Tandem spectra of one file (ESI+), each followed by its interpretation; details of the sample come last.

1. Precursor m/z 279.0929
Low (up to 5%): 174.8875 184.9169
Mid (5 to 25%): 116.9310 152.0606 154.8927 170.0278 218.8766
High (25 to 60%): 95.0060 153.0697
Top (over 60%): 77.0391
Tentative composition C18H16OP+. It comes off at 164 s.

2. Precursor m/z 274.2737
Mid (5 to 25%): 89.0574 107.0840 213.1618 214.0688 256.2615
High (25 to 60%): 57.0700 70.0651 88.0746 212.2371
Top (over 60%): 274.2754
Tentatively Lauryldiethanolamine, CCCCCCCCCCCCN(CCO)CCO or a related isomer (C16H35NO2, [M+H]+). It comes off at 164 s.

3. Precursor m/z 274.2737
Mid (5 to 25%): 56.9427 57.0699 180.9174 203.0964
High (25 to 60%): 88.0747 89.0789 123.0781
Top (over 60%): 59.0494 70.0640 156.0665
Tentative composition C16H36NO2+. Some main peaks are unassigned, so the spectrum may be mixed. It comes off at 164 s.

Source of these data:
Acquired on: 6545 Q-TOF LC/MS
Sample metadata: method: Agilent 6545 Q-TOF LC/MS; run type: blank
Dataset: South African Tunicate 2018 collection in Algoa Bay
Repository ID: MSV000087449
